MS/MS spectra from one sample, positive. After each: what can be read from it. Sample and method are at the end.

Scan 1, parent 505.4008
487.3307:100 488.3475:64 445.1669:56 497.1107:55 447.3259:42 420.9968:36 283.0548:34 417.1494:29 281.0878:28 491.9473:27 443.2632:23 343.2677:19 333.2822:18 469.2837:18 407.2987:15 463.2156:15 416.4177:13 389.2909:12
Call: Ion formula probably C30H53N2O4+. This scan alone may not settle the call. Elutes at 1388 s.

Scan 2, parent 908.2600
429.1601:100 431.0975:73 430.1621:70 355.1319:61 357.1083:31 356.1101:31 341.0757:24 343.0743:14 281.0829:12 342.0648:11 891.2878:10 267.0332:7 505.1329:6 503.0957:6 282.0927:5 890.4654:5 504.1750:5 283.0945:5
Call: Reads as siloxane background ion. This scan alone may not settle the call. (p = 0.93). Elutes at 1441 s.

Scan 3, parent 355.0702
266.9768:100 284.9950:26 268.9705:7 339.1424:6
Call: Reads as siloxane background ion. This scan alone may not settle the call. (p = 0.93). Elutes at 1408 s.

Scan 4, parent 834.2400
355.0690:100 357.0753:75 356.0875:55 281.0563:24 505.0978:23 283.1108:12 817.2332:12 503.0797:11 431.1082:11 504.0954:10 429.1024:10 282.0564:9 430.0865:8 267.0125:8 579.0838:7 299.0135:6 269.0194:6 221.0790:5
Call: Reads as siloxane background ion. This scan alone may not settle the call. (p = 0.93). Elutes at 1406 s.

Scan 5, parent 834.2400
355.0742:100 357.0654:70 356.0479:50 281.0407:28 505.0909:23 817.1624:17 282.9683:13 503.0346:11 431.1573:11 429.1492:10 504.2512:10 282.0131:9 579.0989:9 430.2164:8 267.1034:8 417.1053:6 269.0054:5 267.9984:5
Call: Reads as siloxane background ion. This scan alone may not settle the call. (p = 0.93). Elutes at 1417 s.

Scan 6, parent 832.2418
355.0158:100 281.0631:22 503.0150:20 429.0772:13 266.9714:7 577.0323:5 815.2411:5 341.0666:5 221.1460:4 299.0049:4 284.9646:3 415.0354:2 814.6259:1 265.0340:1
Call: Reads as siloxane background ion. This scan alone may not settle the call. (p = 0.93). Elutes at 1416 s.

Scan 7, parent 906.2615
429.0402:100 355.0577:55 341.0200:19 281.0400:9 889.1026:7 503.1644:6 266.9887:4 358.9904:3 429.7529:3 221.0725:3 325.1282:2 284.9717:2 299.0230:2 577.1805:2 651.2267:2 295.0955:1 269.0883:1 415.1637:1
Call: Reads as siloxane background ion. This scan alone may not settle the call. (p = 0.93). Elutes at 1449 s.

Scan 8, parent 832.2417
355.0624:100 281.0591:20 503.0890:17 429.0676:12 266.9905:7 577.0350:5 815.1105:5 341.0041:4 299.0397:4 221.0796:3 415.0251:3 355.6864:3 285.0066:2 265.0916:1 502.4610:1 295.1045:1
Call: Reads as siloxane background ion. This scan alone may not settle the call. (p = 0.93). Elutes at 1406 s.

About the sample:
Instrument: LTQ Velos ETD
Run type: blank
Method: LC-MS/MS lipidomics, positive mode
Project: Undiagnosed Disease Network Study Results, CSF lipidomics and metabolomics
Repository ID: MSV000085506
